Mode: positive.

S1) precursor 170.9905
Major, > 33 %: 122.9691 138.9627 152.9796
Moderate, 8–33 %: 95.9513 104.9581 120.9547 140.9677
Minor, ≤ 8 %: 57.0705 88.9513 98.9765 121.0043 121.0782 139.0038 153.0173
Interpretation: Likely inorganic or metal-containing ion. Estimated probability 0.80. Retention time: 0.1 min.

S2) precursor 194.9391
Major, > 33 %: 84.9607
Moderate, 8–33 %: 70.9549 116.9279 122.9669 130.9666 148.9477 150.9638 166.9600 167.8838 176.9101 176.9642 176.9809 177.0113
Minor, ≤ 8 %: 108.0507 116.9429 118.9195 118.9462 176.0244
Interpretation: Likely inorganic or metal-containing ion. A better scan would help confirm this. Estimated probability 0.77. Retention time: 0.2 min.

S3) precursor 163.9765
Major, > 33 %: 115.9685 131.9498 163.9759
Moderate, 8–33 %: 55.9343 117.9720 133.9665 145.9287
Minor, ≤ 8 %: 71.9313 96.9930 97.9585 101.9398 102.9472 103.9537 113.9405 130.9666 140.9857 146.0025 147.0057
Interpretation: Likely inorganic or metal-containing ion. Estimated probability 0.80. Retention time: 0.2 min.

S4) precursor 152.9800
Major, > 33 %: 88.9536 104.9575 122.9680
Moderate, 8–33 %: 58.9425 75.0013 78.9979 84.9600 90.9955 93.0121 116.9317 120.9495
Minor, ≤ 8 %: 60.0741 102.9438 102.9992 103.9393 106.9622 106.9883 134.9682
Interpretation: Likely inorganic or metal-containing ion. Estimated probability 0.80. Retention time: 0.2 min.

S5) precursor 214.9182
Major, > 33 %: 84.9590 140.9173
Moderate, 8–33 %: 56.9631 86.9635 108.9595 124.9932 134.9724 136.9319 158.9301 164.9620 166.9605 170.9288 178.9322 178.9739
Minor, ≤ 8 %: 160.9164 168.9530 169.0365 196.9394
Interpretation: Likely inorganic or metal-containing ion. Estimated probability 0.80. Retention time: 0.1 min.

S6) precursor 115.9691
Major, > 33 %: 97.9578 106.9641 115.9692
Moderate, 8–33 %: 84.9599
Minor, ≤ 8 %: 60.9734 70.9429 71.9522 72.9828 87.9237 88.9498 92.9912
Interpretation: Likely inorganic or metal-containing ion. Estimated probability 0.80. Retention time: 0.1 min.

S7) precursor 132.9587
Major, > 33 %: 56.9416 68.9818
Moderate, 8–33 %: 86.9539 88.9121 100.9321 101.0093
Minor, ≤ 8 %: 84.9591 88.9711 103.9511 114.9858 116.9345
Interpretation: Likely inorganic or metal-containing ion. Estimated probability 0.80. Retention time: 0.2 min.

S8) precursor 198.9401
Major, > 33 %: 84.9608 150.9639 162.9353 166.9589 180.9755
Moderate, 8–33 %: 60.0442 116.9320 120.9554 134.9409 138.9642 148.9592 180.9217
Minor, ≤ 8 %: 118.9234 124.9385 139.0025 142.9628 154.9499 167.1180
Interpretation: Likely inorganic or metal-containing ion. Estimated probability 0.80. Retention time: 0.2 min.

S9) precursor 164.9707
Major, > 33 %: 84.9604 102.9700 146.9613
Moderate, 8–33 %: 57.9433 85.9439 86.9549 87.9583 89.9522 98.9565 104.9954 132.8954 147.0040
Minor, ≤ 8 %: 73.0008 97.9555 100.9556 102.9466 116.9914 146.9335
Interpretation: Likely inorganic or metal-containing ion. Estimated probability 0.80. Retention time: 0.1 min.

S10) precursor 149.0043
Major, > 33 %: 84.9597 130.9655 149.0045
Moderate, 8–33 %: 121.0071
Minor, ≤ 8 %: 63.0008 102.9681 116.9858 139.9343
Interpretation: Likely inorganic or metal-containing ion. Estimated probability 0.80. Retention time: 0.1 min.

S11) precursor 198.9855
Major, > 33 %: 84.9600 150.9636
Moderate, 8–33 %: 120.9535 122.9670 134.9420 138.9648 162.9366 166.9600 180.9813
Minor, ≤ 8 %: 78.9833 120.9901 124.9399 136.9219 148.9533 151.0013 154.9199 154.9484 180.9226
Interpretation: Likely inorganic or metal-containing ion. Estimated probability 0.80. Retention time: 0.2 min.

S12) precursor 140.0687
Major, > 33 %: 96.0779 [C4H11NNa+ (CO2 lost)]
Moderate, 8–33 %: 53.0008 [CH2NaO+ (C4H9NO lost)] 56.9631 140.0688 [precursor]
Minor, ≤ 8 %: 91.9489 93.9754
Interpretation: Likely formula C5H11NO2 ([M+Na]+, ion C5H11NNaO2+). Estimated probability 0.85. Retention time: 0.1 min.
Chance of each structure for C5H11NO2 [M+Na]+: Amyl nitrite, CC(C)CCON=O 0.21; VALINE, CC(C)C(N)C(=O)O 0.05; Isovaline, CCC(C)(N)C(=O)O 0.04; other 0.70

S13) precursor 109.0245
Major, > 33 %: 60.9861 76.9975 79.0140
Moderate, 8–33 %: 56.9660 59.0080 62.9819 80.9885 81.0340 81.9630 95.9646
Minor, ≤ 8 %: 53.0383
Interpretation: Mass differences fit CH2O to 79.0140, CH4O to 76.9975, C2H6O to 62.9819. No confident formula. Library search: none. Retention time: 0.3 min.

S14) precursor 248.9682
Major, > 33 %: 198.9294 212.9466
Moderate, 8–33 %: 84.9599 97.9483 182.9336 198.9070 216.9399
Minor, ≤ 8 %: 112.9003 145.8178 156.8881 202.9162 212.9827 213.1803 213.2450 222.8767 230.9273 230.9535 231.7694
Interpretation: Likely inorganic or metal-containing ion. Estimated probability 0.80. Retention time: 0.1 min.

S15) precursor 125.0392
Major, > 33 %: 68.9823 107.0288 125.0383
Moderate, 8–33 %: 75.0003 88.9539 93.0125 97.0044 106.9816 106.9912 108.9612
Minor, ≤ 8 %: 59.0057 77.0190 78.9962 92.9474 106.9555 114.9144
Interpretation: Likely aluminium adduct ion: AlC2H10O4+. Estimated probability 0.56. Retention time: 0.2 min.

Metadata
Species: Mus musculus
Acquired on: 6545 Q-TOF LC/MS
Preparation in this study: BALF extracted with chloroform-methanol-water (1:3:1); Agilent 6545 Q-TOF, Poroshell 120 SB-C18 reversed-phase column, positive ESI mode, MS1 threshold 1E4, MS2 1E3.
Health: ARDS
Extract: chloroform-methanol-water (1:3:1)
Material: bronchoalveolar lavage fluid
Latitude and longitude as deposited: 40.00 N, 83.02 W
Treatment: ARDS, sham treatment
Title: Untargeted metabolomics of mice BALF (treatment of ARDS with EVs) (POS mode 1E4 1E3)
Keywords: BALF, Mouse, ARDS, lung inflammation, Extracellular vesicles
